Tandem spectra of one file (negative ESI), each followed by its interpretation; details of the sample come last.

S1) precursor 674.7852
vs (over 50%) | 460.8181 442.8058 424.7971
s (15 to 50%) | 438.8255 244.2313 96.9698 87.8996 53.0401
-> Likely inorganic or metal-containing ion. (p = 0.80).

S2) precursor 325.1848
vs (over 50%) | 325.1849 [precursor]
w (up to 4%) | 243.1249 218.0358 183.0120 [C8H7O3S-]
-> Ion formula probably C18H29O3S-. (p = 0.51).
Ranked candidates for C18H30O3S [M-H]-: Dodecylbenzenesulfonic acid, CCCCCCCCCCCCc1ccc(S(=O)(=O)O)cc1: 27%; other: 73%

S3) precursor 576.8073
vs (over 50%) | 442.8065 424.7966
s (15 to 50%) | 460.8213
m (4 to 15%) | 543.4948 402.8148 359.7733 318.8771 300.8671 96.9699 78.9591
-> Likely inorganic or metal-containing ion. (p = 0.80).

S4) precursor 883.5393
vs (over 50%) | 96.9698 [H2O4P-]
s (15 to 50%) | 883.5428 [precursor] 592.2533 241.0109 78.9588 [O3P-]
m (4 to 15%) | 601.1537 505.0260 388.2068 305.2480 [C20H33O2-] 242.0828
-> Probably PI 38:5, C47H81O13P, as [M-H]-. (p = 0.72).

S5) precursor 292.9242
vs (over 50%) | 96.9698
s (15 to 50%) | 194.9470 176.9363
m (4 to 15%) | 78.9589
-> Likely inorganic or metal-containing ion. (p = 0.80).

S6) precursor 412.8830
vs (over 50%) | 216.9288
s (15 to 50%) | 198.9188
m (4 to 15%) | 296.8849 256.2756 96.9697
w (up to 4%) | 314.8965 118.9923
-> Likely inorganic or metal-containing ion. (p = 0.80).

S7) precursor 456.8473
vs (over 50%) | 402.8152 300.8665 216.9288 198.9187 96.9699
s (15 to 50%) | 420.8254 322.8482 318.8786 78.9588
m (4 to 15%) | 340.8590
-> Likely inorganic or metal-containing ion. (p = 0.80).

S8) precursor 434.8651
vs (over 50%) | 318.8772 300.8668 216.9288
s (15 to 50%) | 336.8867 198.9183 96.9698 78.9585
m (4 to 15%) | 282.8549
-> Likely inorganic or metal-containing ion. (p = 0.80).

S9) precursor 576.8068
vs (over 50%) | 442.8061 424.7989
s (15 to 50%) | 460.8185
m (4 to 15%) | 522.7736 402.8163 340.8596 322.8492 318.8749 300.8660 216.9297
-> Likely inorganic or metal-containing ion. (p = 0.80).

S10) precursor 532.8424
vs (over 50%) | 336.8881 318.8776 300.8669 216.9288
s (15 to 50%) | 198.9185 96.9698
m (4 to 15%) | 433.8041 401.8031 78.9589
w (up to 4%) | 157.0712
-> Likely inorganic or metal-containing ion. (p = 0.80).

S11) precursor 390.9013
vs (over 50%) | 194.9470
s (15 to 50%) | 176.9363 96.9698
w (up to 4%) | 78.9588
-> Likely inorganic or metal-containing ion. (p = 0.80).

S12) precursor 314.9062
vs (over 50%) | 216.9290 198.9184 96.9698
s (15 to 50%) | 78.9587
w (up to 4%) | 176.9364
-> Likely inorganic or metal-containing ion. (p = 0.80).

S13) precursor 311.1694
vs (over 50%) | 311.1692 [precursor]
w (up to 4%) | 226.8029 224.9261 183.0125 [C8H7O3S-] 106.9350
-> Likely formula C17H28O3S ([M-H]-, ion C17H27O3S-). (p = 0.77).
Ranked candidates for C17H28O3S [M-H]-: C11-LAS, CCCCCCC(CCCC)c1ccc(S(=O)(=O)O)cc1: 30%; 4-undecan-3-ylbenzenesulfonic acid, CCCCCCCCC(CC)c1ccc(S(=O)(=O)O)cc1: 7%; 4-undecylbenzenesulfonic acid, CCCCCCCCCCCc1ccc(S(=O)(=O)O)cc1: 6%; other: 57%

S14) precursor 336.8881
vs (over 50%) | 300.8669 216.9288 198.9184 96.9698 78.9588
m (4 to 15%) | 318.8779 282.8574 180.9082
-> Likely inorganic or metal-containing ion. (p = 0.80).

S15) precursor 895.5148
vs (over 50%) | 305.2489 [C20H33O2-] 281.2488 [C18H33O2-]
s (15 to 50%) | 797.5371 [C45H78ClO9- (loss of H3PO4)] 392.4269 307.2648 [C20H35O2-] 307.0589 279.2315 275.6923 211.9254 96.9600
-> Probably PI 36:3, C45H81O13P, as [M+Cl]-. This ion alone may not settle the call. (p = 0.87).

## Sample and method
Sample origin: Homo sapiens
Mass spectrometer: Thermo Q Exactive Orbitrap
Extract: butanol-methanol (1:1)
Material: LNCaP AI cells
Method: negative polarity, reversed-phase C18
Strain: LNCaP AI
Sample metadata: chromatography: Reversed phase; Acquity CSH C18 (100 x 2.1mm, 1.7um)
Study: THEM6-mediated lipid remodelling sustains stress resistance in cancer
